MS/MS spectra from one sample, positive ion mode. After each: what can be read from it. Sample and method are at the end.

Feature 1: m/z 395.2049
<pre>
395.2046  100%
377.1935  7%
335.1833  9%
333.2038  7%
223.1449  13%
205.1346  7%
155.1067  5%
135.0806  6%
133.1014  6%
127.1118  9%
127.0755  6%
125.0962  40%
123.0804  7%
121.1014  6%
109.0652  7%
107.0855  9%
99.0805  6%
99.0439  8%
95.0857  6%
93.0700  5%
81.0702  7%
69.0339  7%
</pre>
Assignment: Mass differences fit C2H4O2 to 335.1833. Fragments with one fitting formula: 155.1067 C9H15O2+, 135.0806 C9H11O+, 133.1014 C10H13+, 127.1118 C8H15O+, 127.0755 C7H11O2+, 125.0962 C8H13O+, 123.0804 C8H11O+, 121.1014 C9H13+, 109.0652 C7H9O+, 107.0855 C8H11+, 99.0805 C6H11O+, 99.0439 C5H7O2+, 95.0857 C7H11+, 93.0700 C7H9+, 81.0702 C6H9+, 69.0339 C4H5O+. Elutes at 222 s.

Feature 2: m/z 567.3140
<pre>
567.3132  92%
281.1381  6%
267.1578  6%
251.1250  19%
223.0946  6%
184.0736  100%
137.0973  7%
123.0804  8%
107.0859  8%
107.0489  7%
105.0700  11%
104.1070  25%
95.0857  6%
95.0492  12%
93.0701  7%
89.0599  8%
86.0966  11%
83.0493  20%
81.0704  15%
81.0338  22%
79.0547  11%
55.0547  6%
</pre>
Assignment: Fragments with one fitting formula: 123.0804 C8H11O+, 107.0859 C8H11+, 107.0489 C7H7O+, 105.0700 C8H9+, 104.1070 C5H14NO+, 95.0857 C7H11+, 95.0492 C6H7O+, 93.0701 C7H9+, 89.0599 C4H9O2+, 86.0966 C5H12N+, 83.0493 C5H7O+, 81.0704 C6H9+, 81.0338 C5H5O+, 79.0547 C6H7+, 55.0547 C4H7+. Elutes at 222 s.

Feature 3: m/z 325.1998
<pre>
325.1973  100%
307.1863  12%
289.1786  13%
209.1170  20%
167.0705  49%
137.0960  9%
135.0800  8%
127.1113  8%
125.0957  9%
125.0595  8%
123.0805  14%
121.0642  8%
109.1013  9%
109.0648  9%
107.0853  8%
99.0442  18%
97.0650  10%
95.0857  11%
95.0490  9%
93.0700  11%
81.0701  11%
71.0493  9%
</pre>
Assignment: Ranked ion formulas (unconfirmed): C18H29O5+, score 0.84. If C18H29O5+: fragment formulas: 209.1170 C12H17O3+, 167.0705 C9H11O3+, 137.0960 C9H13O+, 135.0800 C9H11O+, 127.1113 C8H15O+, 125.0957 C8H13O+, 125.0595 C7H9O2+, 123.0805 C8H11O+, 121.0642 C8H9O+, 109.1013 C8H13+, 109.0648 C7H9O+, 107.0853 C8H11+, 99.0442 C5H7O2+, 97.0650 C6H9O+, 95.0857 C7H11+, 95.0490 C6H7O+, 93.0700 C7H9+, 81.0701 C6H9+, 71.0493 C4H7O+. Mass differences fit 2 H2O to 289.1786. Elutes at 223 s.

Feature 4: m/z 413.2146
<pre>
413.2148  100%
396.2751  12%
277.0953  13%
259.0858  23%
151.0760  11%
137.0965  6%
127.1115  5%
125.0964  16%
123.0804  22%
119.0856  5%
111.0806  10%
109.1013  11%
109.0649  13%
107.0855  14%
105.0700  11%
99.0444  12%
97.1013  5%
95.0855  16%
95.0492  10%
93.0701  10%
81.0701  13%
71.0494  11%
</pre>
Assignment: Fragments with one fitting formula: 151.0760 C9H11O2+, 137.0965 C9H13O+, 127.1115 C8H15O+, 125.0964 C8H13O+, 123.0804 C8H11O+, 119.0856 C9H11+, 111.0806 C7H11O+, 109.1013 C8H13+, 109.0649 C7H9O+, 107.0855 C8H11+, 105.0700 C8H9+, 99.0444 C5H7O2+, 97.1013 C7H13+, 95.0855 C7H11+, 95.0492 C6H7O+, 93.0701 C7H9+, 81.0701 C6H9+, 71.0494 C4H7O+. Elutes at 223 s.

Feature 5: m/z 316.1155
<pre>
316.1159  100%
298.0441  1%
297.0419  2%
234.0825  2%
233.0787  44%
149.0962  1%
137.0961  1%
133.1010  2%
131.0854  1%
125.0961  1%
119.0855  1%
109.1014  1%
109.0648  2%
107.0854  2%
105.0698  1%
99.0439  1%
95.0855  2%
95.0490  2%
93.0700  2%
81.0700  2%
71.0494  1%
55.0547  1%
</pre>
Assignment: Best ion formula, uncertain: C15H19NNaO5+. Another ion of the same compound would help confirm this. Elutes at 223 s.
Peak formulas, by exact mass: 316.1159 = precursor; 233.0787 = C11H14NaO4+; 133.1010 = C10H13+; 109.0648 = C7H9O+; 107.0854 = C8H11+; 95.0855 = C7H11+; 81.0700 = C6H9+

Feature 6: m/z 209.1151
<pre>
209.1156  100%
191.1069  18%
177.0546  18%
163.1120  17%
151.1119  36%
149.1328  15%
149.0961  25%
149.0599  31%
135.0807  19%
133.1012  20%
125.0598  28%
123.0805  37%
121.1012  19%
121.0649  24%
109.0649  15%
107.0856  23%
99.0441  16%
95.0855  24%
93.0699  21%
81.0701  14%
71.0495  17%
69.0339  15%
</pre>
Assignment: Best ion formula, uncertain: C10H18NaO3+. The call may need more than this one scan. Elutes at 224 s.
Peak formulas, by exact mass: 209.1156 = precursor; 151.1119 = C10H15O+; 149.0961 = C10H13O+; 135.0807 = C9H11O+; 133.1012 = C10H13+; 125.0598 = C7H9O2+; 123.0805 = C8H11O+; 121.1012 = C9H13+; 121.0649 = C8H9O+; 109.0649 = C7H9O+; 107.0856 = C8H11+; 99.0441 = C5H7O2+; 95.0855 = C7H11+; 93.0699 = C7H9+; 81.0701 = C6H9+; 71.0495 = C4H7O+; 69.0339 = C4H5O+

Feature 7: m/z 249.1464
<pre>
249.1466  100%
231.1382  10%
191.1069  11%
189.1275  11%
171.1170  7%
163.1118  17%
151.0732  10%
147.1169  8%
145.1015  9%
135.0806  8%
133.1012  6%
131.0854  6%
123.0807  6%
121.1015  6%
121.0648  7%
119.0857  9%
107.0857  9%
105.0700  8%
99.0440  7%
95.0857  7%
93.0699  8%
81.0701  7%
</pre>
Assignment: Ranked ion formulas (unconfirmed): C13H22NaO3+, score 0.09. Fragments with one fitting formula: 123.0807 C8H11O+, 121.1015 C9H13+, 107.0857 C8H11+, 99.0440 C5H7O2+, 95.0857 C7H11+, 93.0699 C7H9+, 81.0701 C6H9+. Elutes at 224 s.

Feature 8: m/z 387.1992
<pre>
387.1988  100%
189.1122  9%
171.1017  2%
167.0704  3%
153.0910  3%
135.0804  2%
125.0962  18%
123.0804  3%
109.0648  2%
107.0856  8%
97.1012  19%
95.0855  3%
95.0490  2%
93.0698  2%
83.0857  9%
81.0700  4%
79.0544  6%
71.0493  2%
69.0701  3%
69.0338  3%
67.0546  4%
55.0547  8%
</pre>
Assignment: Fragments with one fitting formula: 171.1017 C9H15O3+, 135.0804 C9H11O+, 125.0962 C8H13O+, 123.0804 C8H11O+, 109.0648 C7H9O+, 107.0856 C8H11+, 97.1012 C7H13+, 95.0855 C7H11+, 95.0490 C6H7O+, 93.0698 C7H9+, 83.0857 C6H11+, 81.0700 C6H9+, 79.0544 C6H7+, 71.0493 C4H7O+, 69.0701 C5H9+, 69.0338 C4H5O+, 67.0546 C5H7+, 55.0547 C4H7+. Elutes at 226 s.

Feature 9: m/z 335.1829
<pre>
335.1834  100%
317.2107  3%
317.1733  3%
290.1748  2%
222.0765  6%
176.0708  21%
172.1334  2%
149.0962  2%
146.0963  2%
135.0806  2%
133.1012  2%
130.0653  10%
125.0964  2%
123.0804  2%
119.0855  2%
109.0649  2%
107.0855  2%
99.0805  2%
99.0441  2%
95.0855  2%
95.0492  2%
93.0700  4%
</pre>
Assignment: Best ion formula, uncertain: C17H28NaO5+. A better scan would help confirm this. Elutes at 226 s.

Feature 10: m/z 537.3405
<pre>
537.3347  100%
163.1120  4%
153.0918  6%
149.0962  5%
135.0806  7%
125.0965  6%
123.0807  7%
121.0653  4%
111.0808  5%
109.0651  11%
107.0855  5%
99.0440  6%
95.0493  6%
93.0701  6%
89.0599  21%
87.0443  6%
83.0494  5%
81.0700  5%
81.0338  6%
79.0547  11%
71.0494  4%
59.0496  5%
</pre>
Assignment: Fragments with one fitting formula: 163.1120 C11H15O+, 149.0962 C10H13O+, 135.0806 C9H11O+, 125.0965 C8H13O+, 123.0807 C8H11O+, 121.0653 C8H9O+, 111.0808 C7H11O+, 109.0651 C7H9O+, 107.0855 C8H11+, 99.0440 C5H7O2+, 95.0493 C6H7O+, 93.0701 C7H9+, 89.0599 C4H9O2+, 87.0443 C4H7O2+, 83.0494 C5H7O+, 81.0700 C6H9+, 81.0338 C5H5O+, 79.0547 C6H7+, 71.0494 C4H7O+, 59.0496 C3H7O+. Elutes at 227 s.

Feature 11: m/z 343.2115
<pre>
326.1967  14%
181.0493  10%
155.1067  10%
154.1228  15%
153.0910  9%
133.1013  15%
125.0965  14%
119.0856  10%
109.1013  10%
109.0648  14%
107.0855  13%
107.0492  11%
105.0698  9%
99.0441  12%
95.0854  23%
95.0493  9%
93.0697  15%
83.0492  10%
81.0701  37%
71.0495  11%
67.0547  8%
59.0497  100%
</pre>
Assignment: Best ion formula, uncertain: C18H31O6+. Another ion of the same compound would help confirm this. Elutes at 227 s.
Peak formulas, by exact mass: 181.0493 = C9H9O4+; 155.1067 = C9H15O2+; 153.0910 = C9H13O2+; 133.1013 = C10H13+; 125.0965 = C8H13O+; 119.0856 = C9H11+; 109.1013 = C8H13+; 109.0648 = C7H9O+; 107.0855 = C8H11+; 107.0492 = C7H7O+; 105.0698 = C8H9+; 99.0441 = C5H7O2+; 95.0854 = C7H11+; 95.0493 = C6H7O+; 93.0697 = C7H9+; 83.0492 = C5H7O+; 81.0701 = C6H9+; 71.0495 = C4H7O+; 67.0547 = C5H7+; 59.0497 = C3H7O+

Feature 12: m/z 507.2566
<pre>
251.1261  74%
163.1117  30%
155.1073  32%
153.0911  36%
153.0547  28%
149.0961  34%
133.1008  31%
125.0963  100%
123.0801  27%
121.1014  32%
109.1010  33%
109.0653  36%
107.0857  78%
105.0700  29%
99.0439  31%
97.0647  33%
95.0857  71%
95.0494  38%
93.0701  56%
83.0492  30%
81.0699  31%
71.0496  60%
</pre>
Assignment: Ion C25H40NaO9+, likely [M+Na]+ of C25H40O9; structure open. A better scan would help confirm this. Elutes at 229 s.
Peak formulas, by exact mass: 251.1261 = C12H20NaO4+; 163.1117 = C11H15O+; 155.1073 = C9H15O2+; 153.0911 = C9H13O2+; 153.0547 = C8H9O3+; 149.0961 = C10H13O+; 133.1008 = C10H13+; 125.0963 = C8H13O+; 123.0801 = C8H11O+; 121.1014 = C9H13+; 109.1010 = C8H13+; 109.0653 = C7H9O+; 107.0857 = C8H11+; 105.0700 = C8H9+; 99.0439 = C5H7O2+; 97.0647 = C6H9O+; 95.0857 = C7H11+; 95.0494 = C6H7O+; 93.0701 = C7H9+; 83.0492 = C5H7O+; 81.0699 = C6H9+; 71.0496 = C4H7O+

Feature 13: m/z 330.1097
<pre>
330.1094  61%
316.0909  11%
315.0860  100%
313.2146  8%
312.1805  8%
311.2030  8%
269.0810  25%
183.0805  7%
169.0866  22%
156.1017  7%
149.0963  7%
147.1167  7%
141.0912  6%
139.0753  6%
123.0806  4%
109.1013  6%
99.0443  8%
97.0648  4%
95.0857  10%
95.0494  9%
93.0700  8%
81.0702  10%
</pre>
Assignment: Ranked ion formulas (unconfirmed): C14H21NO6P+, score 0.51. If C14H21NO6P+: fragment formulas: 183.0805 C13H11O+, 169.0866 C9H13O3+, 156.1017 C8H14NO2+, 149.0963 C10H13O+, 147.1167 C11H15+, 141.0912 C8H13O2+, 139.0753 C8H11O2+, 123.0806 C8H11O+, 109.1013 C8H13+, 99.0443 C5H7O2+, 97.0648 C6H9O+, 95.0857 C7H11+, 95.0494 C6H7O+, 93.0700 C7H9+, 81.0702 C6H9+. Elutes at 230 s.

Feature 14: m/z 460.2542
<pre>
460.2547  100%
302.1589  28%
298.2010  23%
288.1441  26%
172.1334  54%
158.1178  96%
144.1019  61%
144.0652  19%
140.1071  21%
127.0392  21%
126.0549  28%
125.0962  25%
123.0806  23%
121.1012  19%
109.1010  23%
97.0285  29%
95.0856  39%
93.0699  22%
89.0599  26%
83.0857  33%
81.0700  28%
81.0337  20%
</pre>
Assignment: Best ion formula, uncertain: C22H38NO9+. A better scan would help confirm this. Elutes at 230 s.
Peak formulas, by exact mass: 460.2547 = precursor; 302.1589 = C14H24NO6+; 298.2010 = C16H28NO4+; 288.1441 = C13H22NO6+; 172.1334 = C9H18NO2+; 158.1178 = C8H16NO2+; 144.1019 = C7H14NO2+; 144.0652 = C6H10NO3+; 140.1071 = C8H14NO+; 127.0392 = C6H7O3+; 126.0549 = C6H8NO2+; 125.0962 = C8H13O+; 123.0806 = C8H11O+; 121.1012 = C9H13+; 109.1010 = C8H13+; 97.0285 = C5H5O2+; 95.0856 = C7H11+; 93.0699 = C7H9+; 89.0599 = C4H9O2+; 83.0857 = C6H11+; 81.0700 = C6H9+; 81.0337 = C5H5O+

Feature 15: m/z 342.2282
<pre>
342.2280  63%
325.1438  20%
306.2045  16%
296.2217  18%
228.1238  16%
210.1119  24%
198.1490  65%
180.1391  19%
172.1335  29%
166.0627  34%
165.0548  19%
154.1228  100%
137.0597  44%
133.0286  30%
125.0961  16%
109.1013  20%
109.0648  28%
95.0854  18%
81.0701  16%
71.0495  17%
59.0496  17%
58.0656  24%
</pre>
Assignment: Composition C18H32NO5+; not identified further. A better scan would help confirm this. Elutes at 230 s.
Peak formulas, by exact mass: 342.2280 = precursor; 296.2217 = C17H30NO3+; 228.1238 = C11H18NO4+; 210.1119 = C11H16NO3+; 198.1490 = C11H20NO2+; 180.1391 = C11H18NO+; 172.1335 = C9H18NO2+; 166.0627 = C9H10O3+•; 165.0548 = C9H9O3+; 154.1228 = C9H16NO+; 137.0597 = C8H9O2+; 133.0286 = C8H5O2+; 125.0961 = C8H13O+; 109.1013 = C8H13+; 109.0648 = C7H9O+; 95.0854 = C7H11+; 81.0701 = C6H9+; 71.0495 = C4H7O+; 59.0496 = C3H7O+

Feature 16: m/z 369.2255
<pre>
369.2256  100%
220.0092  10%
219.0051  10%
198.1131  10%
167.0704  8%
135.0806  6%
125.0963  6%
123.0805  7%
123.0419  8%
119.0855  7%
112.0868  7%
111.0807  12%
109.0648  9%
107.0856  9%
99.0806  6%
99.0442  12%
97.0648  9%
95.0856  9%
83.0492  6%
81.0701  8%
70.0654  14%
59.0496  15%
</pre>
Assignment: Fragments with one fitting formula: 135.0806 C9H11O+, 125.0963 C8H13O+, 123.0805 C8H11O+, 119.0855 C9H11+, 112.0868 C5H10N3+, 111.0807 C7H11O+, 109.0648 C7H9O+, 107.0856 C8H11+, 99.0806 C6H11O+, 99.0442 C5H7O2+, 97.0648 C6H9O+, 95.0856 C7H11+, 83.0492 C5H7O+, 81.0701 C6H9+, 70.0654 C4H8N+, 59.0496 C3H7O+. Elutes at 231 s.

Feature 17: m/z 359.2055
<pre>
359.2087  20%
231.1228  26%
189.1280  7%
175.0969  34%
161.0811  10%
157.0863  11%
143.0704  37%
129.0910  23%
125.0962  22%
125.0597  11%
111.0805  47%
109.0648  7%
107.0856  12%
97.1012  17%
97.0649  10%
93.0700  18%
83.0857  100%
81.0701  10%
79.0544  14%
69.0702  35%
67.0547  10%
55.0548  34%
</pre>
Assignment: Best ion formula, uncertain: C18H31O7+. Elutes at 231 s.
Peak formulas, by exact mass: 359.2087 = precursor; 231.1228 = C11H19O5+; 189.1280 = C13H17O+; 175.0969 = C8H15O4+; 161.0811 = C7H13O4+; 157.0863 = C8H13O3+; 143.0704 = C7H11O3+; 129.0910 = C7H13O2+; 125.0962 = C8H13O+; 125.0597 = C7H9O2+; 111.0805 = C7H11O+; 109.0648 = C7H9O+; 107.0856 = C8H11+; 97.1012 = C7H13+; 97.0649 = C6H9O+; 93.0700 = C7H9+; 83.0857 = C6H11+; 81.0701 = C6H9+; 79.0544 = C6H7+; 69.0702 = C5H9+; 67.0547 = C5H7+; 55.0548 = C4H7+
Ranked candidates for C18H30O7 [M+H]+: 9-[(8-carboxyoctanoyl)oxy]-9-oxononanoic acid, O=C(O)CCCCCCCC(=O)OC(=O)CCCCCCCC(=O)O, p=0.16; none of these, p=0.84

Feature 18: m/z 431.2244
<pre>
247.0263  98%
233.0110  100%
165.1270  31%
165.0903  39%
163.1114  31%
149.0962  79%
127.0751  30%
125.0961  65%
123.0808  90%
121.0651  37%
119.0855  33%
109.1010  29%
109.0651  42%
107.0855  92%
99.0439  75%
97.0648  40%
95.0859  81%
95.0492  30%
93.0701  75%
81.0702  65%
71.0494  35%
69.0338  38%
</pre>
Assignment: Fragments with one fitting formula: 149.0962 C10H13O+, 127.0751 C7H11O2+, 125.0961 C8H13O+, 123.0808 C8H11O+, 121.0651 C8H9O+, 119.0855 C9H11+, 109.1010 C8H13+, 109.0651 C7H9O+, 107.0855 C8H11+, 99.0439 C5H7O2+, 97.0648 C6H9O+, 95.0859 C7H11+, 95.0492 C6H7O+, 93.0701 C7H9+, 81.0702 C6H9+, 71.0494 C4H7O+, 69.0338 C4H5O+. Elutes at 232 s.

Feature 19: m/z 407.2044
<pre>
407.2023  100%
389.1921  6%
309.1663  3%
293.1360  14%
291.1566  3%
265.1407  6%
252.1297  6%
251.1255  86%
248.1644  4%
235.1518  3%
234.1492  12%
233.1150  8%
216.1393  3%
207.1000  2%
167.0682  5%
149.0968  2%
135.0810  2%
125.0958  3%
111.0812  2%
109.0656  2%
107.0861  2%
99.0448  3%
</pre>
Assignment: Best ion formula, uncertain: C20H32NaO7+. Elutes at 233 s.
Peak formulas, by exact mass: 407.2023 = precursor; 293.1360 = C14H22NaO5+; 265.1407 = C13H22NaO4+; 251.1255 = C12H20NaO4+; 233.1150 = C12H18NaO3+; 167.0682 = C7H12NaO3+

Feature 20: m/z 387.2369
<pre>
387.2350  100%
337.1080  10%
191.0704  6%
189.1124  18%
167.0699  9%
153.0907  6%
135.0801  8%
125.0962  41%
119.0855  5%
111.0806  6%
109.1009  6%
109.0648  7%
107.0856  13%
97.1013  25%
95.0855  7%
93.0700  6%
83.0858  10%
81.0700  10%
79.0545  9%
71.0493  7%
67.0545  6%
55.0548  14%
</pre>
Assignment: Ranked ion formulas (unconfirmed): C20H35O7+, score 0.79. If right, neutral C20H34O7, [M+H]+. If C20H35O7+: fragments: 191.0704 C11H11O3+, 189.1124 C9H17O4+, 167.0699 C9H11O3+, 153.0907 C9H13O2+, 135.0801 C9H11O+, 125.0962 C8H13O+, 119.0855 C9H11+, 111.0806 C7H11O+, 109.1009 C8H13+, 109.0648 C7H9O+, 107.0856 C8H11+, 97.1013 C7H13+, 95.0855 C7H11+, 93.0700 C7H9+, 83.0858 C6H11+, 81.0700 C6H9+, 79.0545 C6H7+, 71.0493 C4H7O+, 67.0545 C5H7+, 55.0548 C4H7+. Elutes at 234 s.

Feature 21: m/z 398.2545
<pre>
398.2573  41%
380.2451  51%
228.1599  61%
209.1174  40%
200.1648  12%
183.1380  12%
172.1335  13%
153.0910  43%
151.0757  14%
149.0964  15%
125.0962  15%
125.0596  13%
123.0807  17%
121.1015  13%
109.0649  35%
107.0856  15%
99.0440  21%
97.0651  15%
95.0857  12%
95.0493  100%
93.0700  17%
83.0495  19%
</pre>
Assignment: Mass differences fit H2O to 380.2451. Fragments with one fitting formula: 172.1335 C9H18NO2+, 151.0757 C9H11O2+, 149.0964 C10H13O+, 125.0962 C8H13O+, 125.0596 C7H9O2+, 123.0807 C8H11O+, 121.1015 C9H13+, 109.0649 C7H9O+, 107.0856 C8H11+, 99.0440 C5H7O2+, 97.0651 C6H9O+, 95.0857 C7H11+, 95.0493 C6H7O+, 93.0700 C7H9+, 83.0495 C5H7O+. Elutes at 235 s.

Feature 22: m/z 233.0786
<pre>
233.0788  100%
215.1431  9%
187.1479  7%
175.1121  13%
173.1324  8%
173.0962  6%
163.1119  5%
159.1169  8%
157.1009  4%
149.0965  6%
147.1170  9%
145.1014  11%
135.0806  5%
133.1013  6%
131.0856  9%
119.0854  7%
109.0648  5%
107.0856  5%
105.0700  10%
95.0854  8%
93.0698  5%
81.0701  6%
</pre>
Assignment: Best ion formula, uncertain: C11H14NaO4+. Elutes at 235 s.
Peak formulas, by exact mass: 233.0788 = precursor; 149.0965 = C10H13O+; 135.0806 = C9H11O+; 131.0856 = C10H11+; 119.0854 = C9H11+; 109.0648 = C7H9O+; 107.0856 = C8H11+; 105.0700 = C8H9+; 95.0854 = C7H11+; 93.0698 = C7H9+; 81.0701 = C6H9+

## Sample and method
MS platform: Q Exactive
Method: C18 RP-UHPLC Q Exactive positive
Run type: blank
Data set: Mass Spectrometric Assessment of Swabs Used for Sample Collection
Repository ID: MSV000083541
